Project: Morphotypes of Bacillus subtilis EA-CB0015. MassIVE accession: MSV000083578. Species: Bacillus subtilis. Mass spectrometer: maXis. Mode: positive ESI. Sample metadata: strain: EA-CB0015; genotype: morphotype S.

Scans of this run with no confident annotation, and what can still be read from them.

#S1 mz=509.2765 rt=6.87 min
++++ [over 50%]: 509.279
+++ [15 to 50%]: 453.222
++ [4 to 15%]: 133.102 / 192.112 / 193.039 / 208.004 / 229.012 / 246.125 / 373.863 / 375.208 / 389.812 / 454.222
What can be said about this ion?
Best ion formula, uncertain: C29H43NaO4P+. Another ion of the same compound would help confirm this.

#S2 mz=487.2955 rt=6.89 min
++++ [over 50%]: 263.045 [C13H12O4P+] / 319.108 [C17H20O4P+] / 375.171 [C21H28O4P+]
+++ [15 to 50%]: 320.111
++ [4 to 15%]: 264.052 / 265.055 / 375.121 / 376.176 / 431.232 [C25H36O4P+ (C4H8 lost)]
Which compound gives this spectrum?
Tentatively CC(C)(C)c1cc2c(c(C(C)(C)C)c1)OP(=O)(O)Oc1c(cc(C(C)(C)C)cc1C(C)(C)C)C2 (C29H43O4P, [M+H]+). Estimated probability 0.57.
Ranked candidates for C29H43O4P [M+H]+: CC(C)(C)c1cc2c(c(C(C)(C)C)c1)OP(=O)(O)Oc1c(cc(C(C)(C)C)cc1C(C)(C)C)C2: 57%; not listed: 43%

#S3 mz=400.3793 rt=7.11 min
++++ [over 50%]: 311.293 [C20H39O2+ (C4H11NO lost)]
+++ [15 to 50%]: 312.296
++ [4 to 15%]: 115.967 / 116.971 / 133.971 / 151.972 / 153.134 / 204.979 / 279.879 / 291.173 / 311.961 / 313.299 / 348.992 / 400.377 [precursor]
Which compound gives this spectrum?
Best ion formula, uncertain: C24H50NO3+. Estimated probability 0.90.
Ranked candidates for C24H50NO3 [M]+: 2-hydroxyethyl-dimethyl-(2-octadecanoyloxyethyl)azanium, CCCCCCCCCCCCCCCCCC(=O)OCC[N+](C)(C)CCO: 42%; not listed: 58%

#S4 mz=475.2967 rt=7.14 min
++++ [over 50%]: 251.046 [C12H12O4P+] / 307.109 [C16H20O4P+]
+++ [15 to 50%]: 252.048 / 308.112 / 363.169
++ [4 to 15%]: 364.175
Best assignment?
Ion C28H44O4P+, likely [M+H]+ of C28H43O4P; structure open. Likely class: Organic phosphoric acids and derivatives. Estimated probability 0.88.
Ranked candidates for C28H43O4P [M+H]+: bis(2,4-ditert-butylphenyl) hydrogen phosphate, CC(C)(C)c1ccc(OP(=O)(O)Oc2ccc(C(C)(C)C)cc2C(C)(C)C)c(C(C)(C)C)c1: 30%; bis(2,6-ditert-butylphenyl) hydrogen phosphate, CC(C)(C)c1cccc(C(C)(C)C)c1OP(=O)(O)Oc1c(C(C)(C)C)cccc1C(C)(C)C: 7%; CC(C)(C)CC(C)(C)c1ccc(OP(=O)(O)Oc2ccc(C(C)(C)CC(C)(C)C)cc2)cc1: 4%; bis(3,5-ditert-butylphenyl) hydrogen phosphate, CC(C)(C)c1cc(OP(=O)(O)Oc2cc(C(C)(C)C)cc(C(C)(C)C)c2)cc(C(C)(C)C)c1: 3%; not listed: 56%

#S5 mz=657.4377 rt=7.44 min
++++ [over 50%]: 267.122 [C14H19O5+] / 323.183 [C25H23+]
+++ [15 to 50%]: 163.111 [C11H15O+] / 259.170 [C17H23O2+] / 324.190 / 415.172 / 527.301 [C31H43O7+]
++ [4 to 15%]: 107.052 / 205.126 / 219.171 / 260.175 / 416.173 / 433.182 / 471.236 [C27H35O7+]
What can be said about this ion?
Tentatively CC(C)(C)c1cc(CCC(=O)OCC(CO)(CO)COC(=O)CCc2cc(C(C)(C)C)c(O)c(C(C)(C)C)c2)cc(C(C)(C)C)c1O (C39H60O8, [M+H]+). Estimated probability 0.62.
Ranked candidates for C39H60O8 [M+H]+: CC(C)(C)c1cc(CCC(=O)OCC(CO)(CO)COC(=O)CCc2cc(C(C)(C)C)c(O)c(C(C)(C)C)c2)cc(C(C)(C)C)c1O: 62%; CC(C)(C)c1cc(CCC(=O)OCC(C)(COC(=O)CCc2cc(C(C)(C)C)c(O)c(C(C)(C)C)c2)C(O)O)cc(C(C)(C)C)c1O: 7%; not listed: 31%

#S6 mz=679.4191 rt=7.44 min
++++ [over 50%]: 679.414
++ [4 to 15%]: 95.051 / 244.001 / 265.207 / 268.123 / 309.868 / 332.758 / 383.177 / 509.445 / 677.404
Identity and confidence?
Composition C39H60NaO8+; not identified further. Another ion of the same compound would help confirm this.

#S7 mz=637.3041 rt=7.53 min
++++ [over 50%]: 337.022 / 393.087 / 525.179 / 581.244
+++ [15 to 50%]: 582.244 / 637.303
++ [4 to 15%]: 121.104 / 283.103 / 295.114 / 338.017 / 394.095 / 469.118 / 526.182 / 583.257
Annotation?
Neutral losses: C4H8 to 581.244. Formula: undetermined. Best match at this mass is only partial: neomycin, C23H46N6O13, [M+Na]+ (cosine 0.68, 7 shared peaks).

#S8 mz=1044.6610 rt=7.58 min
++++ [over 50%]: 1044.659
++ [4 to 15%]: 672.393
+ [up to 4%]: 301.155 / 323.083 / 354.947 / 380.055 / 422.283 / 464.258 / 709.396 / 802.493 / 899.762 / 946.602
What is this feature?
Tentatively Surfactin B, CC(C)CCCCCCCCC1CC(=O)NC(CCC(=O)O)C(=O)NC(CC(C)C)C(=O)NC(CC(C)C)C(=O)NC(C(C)C)C(=O)NC(CC(=O)O)C(=O)NC(CC(C)C)C(=O)NC(CC(C)C)C(=O)O1 or a related isomer (C52H91N7O13, [M+Na]+). A better scan would help confirm this. Estimated probability 0.69.
Ranked candidates for C52H91N7O13 [M+Na]+: Surfactin B, CC(C)CCCCCCCCC1CC(=O)NC(CCC(=O)O)C(=O)NC(CC(C)C)C(=O)NC(CC(C)C)C(=O)NC(C(C)C)C(=O)NC(CC(=O)O)C(=O)NC(CC(C)C)C(=O)NC(CC(C)C)C(=O)O1: 29%; Surfactin, CCCCCCCCCCCC1CC(=O)NC(CCC(=O)O)C(=O)NC(CC(C)C)C(=O)NC(CC(C)C)C(=O)NC(C(C)C)C(=O)NC(CC(=O)O)C(=O)NC(CC(C)C)C(=O)NC(CC(C)C)C(=O)O1: 3%; not listed: 68%

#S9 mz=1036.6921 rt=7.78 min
++++ [over 50%]: 227.176 [C12H23N2O2+] / 328.184 / 352.247 / 441.269 / 483.344 / 685.448 / 1036.694 [precursor]
+++ [15 to 50%]: 199.182 [C11H23N2O+] / 245.183 / 342.200 / 442.272 / 465.334 / 578.415 / 686.453
What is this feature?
Ion C53H94N7O13+, likely [M+H]+ of C53H93N7O13; structure open. Estimated probability 0.96.
Ranked candidates for C53H93N7O13 [M+H]+: Surfactin C, CC(C)CCCCCCCCCC1CC(O)=NC(CCC(=O)O)C(O)=NC(CC(C)C)C(O)=NC(CC(C)C)C(O)=NC(C(C)C)C(O)=NC(CC(=O)O)C(O)=NC(CC(C)C)C(O)=NC(CC(C)C)C(=O)O1: 11%; CCCCCCCCCCCCC1CC(=O)NC(CCC(=O)O)C(=O)NC(CC(C)C)C(=O)NC(CC(C)C)C(=O)NC(C(C)C)C(=O)NC(CC(=O)O)C(=O)NC(CC(C)C)C(=O)NC(CC(C)C)C(=O)O1: 11%; CCC(C)CCCCCCCCC1CC(O)=NC(CCC(=O)O)C(O)=NC(CC(C)C)C(O)=NC(CC(C)C)C(O)=NC(C(C)C)C(O)=NC(CC(=O)O)C(O)=NC(CC(C)C)C(O)=NC(CC(C)C)C(=O)O1: 6%; CC(C)CCCCCCCCCCC1OC(=O)C(CC(C)C)NC(=O)C(CC(C)C)NC(=O)C(CC(=O)O)NC(=O)C(C(C)C)NC(=O)C(CC(C)C)NC(=O)C(CC(C)C)NC(=O)C(CCC(=O)O)NC1=O: 4%; not listed: 68%

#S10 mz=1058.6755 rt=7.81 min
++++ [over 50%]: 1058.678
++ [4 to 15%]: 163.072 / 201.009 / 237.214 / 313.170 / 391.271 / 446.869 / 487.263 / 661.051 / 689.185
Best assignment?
Best ion formula, uncertain: C53H93N7NaO13+. Estimated probability 0.56.
Ranked candidates for C53H93N7O13 [M+Na]+: Surfactin C, CC(C)CCCCCCCCCC1CC(O)=NC(CCC(=O)O)C(O)=NC(CC(C)C)C(O)=NC(CC(C)C)C(O)=NC(C(C)C)C(O)=NC(CC(=O)O)C(O)=NC(CC(C)C)C(O)=NC(CC(C)C)C(=O)O1: 30%; not listed: 70%

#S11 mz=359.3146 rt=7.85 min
++++ [over 50%]: 95.087 [C7H11+] / 109.102 [C8H13+] / 341.303
+++ [15 to 50%]: 96.093 / 123.122 / 125.129
++ [4 to 15%]: 111.121 / 151.150 / 215.202 [C13H27O2+] / 249.254 / 267.267 [C18H35O+ (C3H8O3 lost)] / 285.278 [C18H37O2+ (C3H6O2 lost)] / 286.282 / 342.305
Annotation?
A weak lead: MG 18:0, C21H42O4, [M+H]+. A better scan would help confirm this. Estimated probability 0.54.

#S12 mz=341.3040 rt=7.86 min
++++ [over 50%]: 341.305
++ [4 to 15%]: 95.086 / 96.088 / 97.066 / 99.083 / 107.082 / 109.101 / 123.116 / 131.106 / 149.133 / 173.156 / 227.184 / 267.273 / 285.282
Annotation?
Best ion formula, uncertain: C21H41O3+.

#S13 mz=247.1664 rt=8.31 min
++++ [over 50%]: 124.088 [C6H10N3+]
+++ [15 to 50%]: 148.090
++ [4 to 15%]: 107.061 [C6H7N2+] / 149.090 / 163.116 / 165.115 [C8H13N4+ (C4H6N2 lost)] / 166.115 / 199.069 / 229.101
Best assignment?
Best ion formula, uncertain: C12H19N6+. The call may need more than this one scan. Estimated probability 0.67.

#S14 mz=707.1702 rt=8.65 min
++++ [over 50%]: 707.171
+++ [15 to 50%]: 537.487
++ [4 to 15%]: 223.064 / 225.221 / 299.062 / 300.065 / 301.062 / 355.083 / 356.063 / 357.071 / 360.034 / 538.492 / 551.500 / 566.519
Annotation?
Reads as siloxane background ion. A better scan would help confirm this. Estimated probability 0.93.

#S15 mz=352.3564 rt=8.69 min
++++ [over 50%]: 284.294 [C18H38NO+ (C5H8 lost)]
+++ [15 to 50%]: 129.070 / 285.273 / 285.298
++ [4 to 15%]: 102.094 / 111.079 [C7H11O+] / 144.137 / 164.038 / 235.089 / 310.343
Which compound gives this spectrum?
Composition C23H46NO+; not identified further. A better scan would help confirm this. Estimated probability 0.93.

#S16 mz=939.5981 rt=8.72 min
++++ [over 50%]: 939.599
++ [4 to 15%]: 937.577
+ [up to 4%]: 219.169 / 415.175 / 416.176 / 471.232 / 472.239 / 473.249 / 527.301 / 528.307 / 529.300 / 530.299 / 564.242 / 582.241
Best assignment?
Best ion formula, uncertain: C56H84NaO10+. Estimated probability 0.57.
Ranked candidates for C56H84O10 [M+Na]+: CC(C)(C)c1cc(CCC(=O)OCC(CO)(COC(=O)CCc2cc(C(C)(C)C)c(O)c(C(C)(C)C)c2)COC(=O)CCc2cc(C(C)(C)C)c(O)c(C(C)(C)C)c2)cc(C(C)(C)C)c1O: 38%; not listed: 62%

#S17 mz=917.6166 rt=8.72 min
++++ [over 50%]: 415.174 [C23H27O7+] / 471.237 / 527.300 [C31H43O7+]
+++ [15 to 50%]: 259.169 [C17H23O2+] / 416.175 / 472.241 / 528.304 / 563.228 [C32H35O9+] / 581.239 [C32H37O10+] / 619.290 [C36H43O9+]
++ [4 to 15%]: 583.358 / 637.298 [C36H45O10+] / 675.354 [C40H51O9+] / 731.414 [C44H59O9+]
What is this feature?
[M+H]+ of C56H84O10, probably CC(C)(C)c1cc(CCC(=O)OCC(CO)(COC(=O)CCc2cc(C(C)(C)C)c(O)c(C(C)(C)C)c2)COC(=O)CCc2cc(C(C)(C)C)c(O)c(C(C)(C)C)c2)cc(C(C)(C)C)c1O. Estimated probability 0.73.
Ranked candidates for C56H84O10 [M+H]+: CC(C)(C)c1cc(CCC(=O)OCC(CO)(COC(=O)CCc2cc(C(C)(C)C)c(O)c(C(C)(C)C)c2)COC(=O)CCc2cc(C(C)(C)C)c(O)c(C(C)(C)C)c2)cc(C(C)(C)C)c1O: 73%; not listed: 27%

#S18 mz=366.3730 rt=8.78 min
++++ [over 50%]: 284.293 [C18H38NO+ (C6H10 lost)]
+++ [15 to 50%]: 285.297
++ [4 to 15%]: 102.094 / 116.105 / 121.065 / 151.079 / 200.202 [C12H26NO+] / 223.074 / 307.191 / 366.373 [precursor]
Best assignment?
Ion C24H48NO+, likely [M+H]+ of C24H47NO; structure open. A better scan would help confirm this. Estimated probability 0.84.
Ranked candidates for C24H47NO [M+H]+: N-cyclohexyloctadecanamide, CCCCCCCCCCCCCCCCCC(=O)NC1CCCCC1: 23%; not listed: 77%

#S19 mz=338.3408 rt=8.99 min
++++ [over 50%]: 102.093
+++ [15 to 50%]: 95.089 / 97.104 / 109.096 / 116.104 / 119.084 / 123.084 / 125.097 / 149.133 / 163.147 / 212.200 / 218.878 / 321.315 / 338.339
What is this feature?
Best ion formula, uncertain: C22H44NO+.

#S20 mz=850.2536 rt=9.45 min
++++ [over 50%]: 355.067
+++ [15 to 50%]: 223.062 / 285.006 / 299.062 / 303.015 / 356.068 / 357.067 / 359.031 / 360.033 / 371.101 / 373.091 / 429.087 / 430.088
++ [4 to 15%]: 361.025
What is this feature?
Reads as siloxane background ion. Estimated probability 0.95.

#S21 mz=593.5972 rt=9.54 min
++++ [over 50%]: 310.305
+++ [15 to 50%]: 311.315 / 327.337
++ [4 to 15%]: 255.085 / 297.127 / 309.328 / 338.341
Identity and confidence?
Composition C38H77N2O2+; not identified further. A better scan would help confirm this. Much of the strong signal is not assigned to this ion.

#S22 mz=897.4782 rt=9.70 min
++++ [over 50%]: 563.226 [C32H35O9+] / 619.292 [C36H43O9+]
+++ [15 to 50%]: 219.173 [C15H23O+] / 415.182 [C16H31O12+] / 564.228 / 620.294 / 675.352 [C40H51O9+] / 676.358
++ [4 to 15%]: 149.064 / 163.110 / 205.125 / 471.231 [C34H31O2+] / 565.234 / 711.285 [C41H43O11+]
Best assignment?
Best ion formula, uncertain: C53H69O12+. Estimated probability 0.57.
Ranked candidates for C53H68O12 [M+H]+: CC(C)(C)c1cc(CCC(=O)OCC(COC(=O)CCc2ccc(O)cc2)(COC(=O)CCc2ccc(O)cc2)COC(=O)CCc2cc(C(C)(C)C)c(O)c(C(C)(C)C)c2)ccc1O (in silico): 14%; not listed: 86%

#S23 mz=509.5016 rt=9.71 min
++++ [over 50%]: 254.247 [C16H32NO+] / 282.280 [C18H36NO+]
+++ [15 to 50%]: 226.218 [C14H28NO+] / 283.279 / 310.308
++ [4 to 15%]: 179.102 / 227.217 / 243.237 / 255.252 / 271.268 / 275.030 / 281.287 / 334.800 / 336.812
Which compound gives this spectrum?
Ion C32H65N2O2+, likely [M+H]+ of C32H64N2O2; structure open. A better scan would help confirm this. Estimated probability 0.83.
Ranked candidates for C32H64N2O2 [M+H]+: N-[2-(tetradecanoylamino)ethyl]hexadecanamide, CCCCCCCCCCCCCCCC(=O)NCCNC(=O)CCCCCCCCCCCCC: 38%; not listed: 62%

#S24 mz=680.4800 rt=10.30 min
++++ [over 50%]: 495.265 [C30H40O4P+] / 551.326 [C34H48O4P+]
+++ [15 to 50%]: 496.267 / 552.331 / 607.389 [C38H56O4P+ (C4H11N lost)] / 608.395 / 663.456 [C42H64O4P+ (NH3 lost)]
++ [4 to 15%]: 439.199 / 440.198 [C25H31NO4P+] / 495.153 / 553.340 / 609.398 / 664.462
Which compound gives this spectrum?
[M+NH4]+ of C42H63O4P, probably Tris(2,4-di-tert-butylphenyl)phosphate, CC(C)(C)c1ccc(OP(=O)(Oc2ccc(C(C)(C)C)cc2C(C)(C)C)Oc2ccc(C(C)(C)C)cc2C(C)(C)C)c(C(C)(C)C)c1. Estimated probability 0.79.
Ranked candidates for C42H63O4P [M+NH4]+: Tris(2,4-di-tert-butylphenyl)phosphate, CC(C)(C)c1ccc(OP(=O)(Oc2ccc(C(C)(C)C)cc2C(C)(C)C)Oc2ccc(C(C)(C)C)cc2C(C)(C)C)c(C(C)(C)C)c1: 79%; not listed: 21%

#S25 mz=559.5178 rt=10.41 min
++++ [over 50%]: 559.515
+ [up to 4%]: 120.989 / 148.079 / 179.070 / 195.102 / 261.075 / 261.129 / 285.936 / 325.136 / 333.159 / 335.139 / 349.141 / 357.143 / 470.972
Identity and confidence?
Best ion formula, uncertain: C34H68N2NaO2+. Another ion of the same compound would help confirm this.

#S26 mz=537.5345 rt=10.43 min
++++ [over 50%]: 282.278 [C18H36NO+]
+++ [15 to 50%]: 283.281 / 299.304 [C18H39N2O+]
++ [4 to 15%]: 281.292
Best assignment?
Tentatively N-[2-(hexadecanoylamino)ethyl]hexadecanamide, CCCCCCCCCCCCCCCC(=O)NCCNC(=O)CCCCCCCCCCCCCCC or a related isomer (C34H68N2O2, [M+H]+). Estimated probability 0.68.
Ranked candidates for C34H68N2O2 [M+H]+: N-[2-(hexadecanoylamino)ethyl]hexadecanamide, CCCCCCCCCCCCCCCC(=O)NCCNC(=O)CCCCCCCCCCCCCCC: 68%; not listed: 32%

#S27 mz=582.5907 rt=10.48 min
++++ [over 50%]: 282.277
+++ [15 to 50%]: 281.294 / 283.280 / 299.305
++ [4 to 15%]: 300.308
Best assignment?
Best ion formula, uncertain: C36H76N3O2+.

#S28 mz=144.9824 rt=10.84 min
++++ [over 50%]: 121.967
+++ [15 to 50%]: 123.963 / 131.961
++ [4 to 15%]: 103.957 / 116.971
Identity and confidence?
Best ion formula, uncertain: C5H2N2NaS+. A better scan would help confirm this. Much of the strong signal is not assigned to this ion.

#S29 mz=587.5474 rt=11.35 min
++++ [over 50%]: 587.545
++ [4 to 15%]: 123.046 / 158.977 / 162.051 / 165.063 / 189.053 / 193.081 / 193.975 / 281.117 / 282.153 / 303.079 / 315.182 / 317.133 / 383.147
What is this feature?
Best ion formula, uncertain: C36H72N2NaO2+. Another ion of the same compound would help confirm this.
